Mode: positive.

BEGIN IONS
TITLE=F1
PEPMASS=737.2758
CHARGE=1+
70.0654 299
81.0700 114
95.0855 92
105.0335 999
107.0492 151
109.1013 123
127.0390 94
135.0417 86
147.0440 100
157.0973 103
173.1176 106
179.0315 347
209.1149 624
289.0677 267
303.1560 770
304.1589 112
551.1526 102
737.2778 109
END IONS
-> Fragments with one fitting formula: 173.1176 C9H17O3+, 109.1013 C8H13+, 95.0855 C7H11+, 81.0700 C6H9+, 70.0654 C4H8N+. Possible markers: 70.0654 (proline immonium). tR 5.0 min.

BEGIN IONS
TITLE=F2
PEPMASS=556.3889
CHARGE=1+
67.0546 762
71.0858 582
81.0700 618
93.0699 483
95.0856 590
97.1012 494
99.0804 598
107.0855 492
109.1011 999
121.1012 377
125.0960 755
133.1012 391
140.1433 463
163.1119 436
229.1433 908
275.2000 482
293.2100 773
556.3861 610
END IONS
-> Ion formula probably C30H54NO8+. Confidence 0.76. tR 5.0 min.
Peaks:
  67.0546 C5H7+
  71.0858 C5H11+
  81.0700 C6H9+
  93.0699 C7H9+
  95.0856 C7H11+
  97.1012 C7H13+
  99.0804 C6H11O+
  107.0855 C8H11+
  109.1011 C8H13+
  121.1012 C9H13+
  125.0960 C8H13O+
  133.1012 C10H13+
  163.1119 C11H15O+
  229.1433 C12H21O4+
  275.2000 C18H27O2+
  293.2100 C18H29O3+
  556.3861 precursor

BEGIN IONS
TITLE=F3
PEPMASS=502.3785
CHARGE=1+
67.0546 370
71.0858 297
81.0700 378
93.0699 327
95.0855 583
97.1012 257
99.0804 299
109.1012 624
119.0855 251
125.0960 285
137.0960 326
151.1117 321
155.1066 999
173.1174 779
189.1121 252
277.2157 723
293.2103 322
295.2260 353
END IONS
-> Fragments with one fitting formula: 119.0855 C9H11+, 109.1012 C8H13+, 97.1012 C7H13+, 95.0855 C7H11+, 93.0699 C7H9+, 81.0700 C6H9+, 71.0858 C5H11+, 67.0546 C5H7+. tR 5.1 min.

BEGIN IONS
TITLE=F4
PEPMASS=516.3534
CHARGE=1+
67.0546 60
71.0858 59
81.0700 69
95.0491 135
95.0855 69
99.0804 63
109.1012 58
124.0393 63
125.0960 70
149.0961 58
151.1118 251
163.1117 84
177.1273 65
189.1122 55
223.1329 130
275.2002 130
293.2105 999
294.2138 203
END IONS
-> Ion formula probably C27H50NO8+. Confidence 0.54. tR 4.9 min.
Peaks:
  67.0546 C5H7+
  71.0858 C5H11+
  81.0700 C6H9+
  95.0491 C6H7O+
  95.0855 C7H11+
  99.0804 C6H11O+
  109.1012 C8H13+
  125.0960 C8H13O+
  149.0961 C10H13O+
  151.1118 C10H15O+
  163.1117 C11H15O+
  177.1273 C12H17O+
  189.1122 C9H17O4+
  223.1329 C13H19O3+
  275.2002 C18H27O2+
  293.2105 C18H29O3+

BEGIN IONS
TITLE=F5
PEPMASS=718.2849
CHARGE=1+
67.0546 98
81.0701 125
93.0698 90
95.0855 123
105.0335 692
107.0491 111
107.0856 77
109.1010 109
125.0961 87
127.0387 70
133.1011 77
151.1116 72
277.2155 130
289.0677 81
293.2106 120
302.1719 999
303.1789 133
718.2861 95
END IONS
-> Fragments with one fitting formula: 133.1011 C10H13+, 109.1010 C8H13+, 107.0856 C8H11+, 95.0855 C7H11+, 93.0698 C7H9+, 81.0701 C6H9+, 67.0546 C5H7+. Formula candidates: C27H48N3O19+ 0.14; C39H44NO12+ 0.13. tR 5.0 min.

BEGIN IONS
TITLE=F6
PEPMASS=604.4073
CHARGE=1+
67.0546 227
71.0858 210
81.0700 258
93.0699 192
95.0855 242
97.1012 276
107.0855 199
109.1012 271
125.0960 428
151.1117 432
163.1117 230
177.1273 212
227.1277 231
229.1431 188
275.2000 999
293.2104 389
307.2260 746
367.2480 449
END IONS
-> Fragments with one fitting formula: 109.1012 C8H13+, 107.0855 C8H11+, 97.1012 C7H13+, 95.0855 C7H11+, 93.0699 C7H9+, 81.0700 C6H9+, 71.0858 C5H11+, 67.0546 C5H7+. Formula candidates: C31H58NO10+ 0.22. tR 5.1 min.

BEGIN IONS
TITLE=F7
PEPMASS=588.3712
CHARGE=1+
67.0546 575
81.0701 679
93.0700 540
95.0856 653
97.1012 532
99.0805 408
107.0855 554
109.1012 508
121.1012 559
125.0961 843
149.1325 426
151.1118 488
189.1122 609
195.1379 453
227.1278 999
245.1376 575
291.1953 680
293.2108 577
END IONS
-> Fragments with one fitting formula: 149.1325 C11H17+, 121.1012 C9H13+, 109.1012 C8H13+, 107.0855 C8H11+, 97.1012 C7H13+, 95.0856 C7H11+, 93.0700 C7H9+, 81.0701 C6H9+, 67.0546 C5H7+. Formula candidates: C30H54NO10+ 0.17. tR 4.9 min.

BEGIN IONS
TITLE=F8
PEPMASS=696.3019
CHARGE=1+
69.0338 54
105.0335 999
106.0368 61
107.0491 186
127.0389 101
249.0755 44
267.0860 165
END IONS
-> Ion formula probably C38H42N5O8+. Confidence 0.55. tR 5.0 min.
Peaks:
  69.0338 C4H5O+
  105.0335 C7H5O+
  107.0491 C7H7O+
  127.0389 C6H7O3+

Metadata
Sample origin: Mus musculus
Instrument: Q Exactive
Material: feces
Strain: C57BL/6N
Method: C18 UHPLC, Q Exactive, positive mode
Dataset: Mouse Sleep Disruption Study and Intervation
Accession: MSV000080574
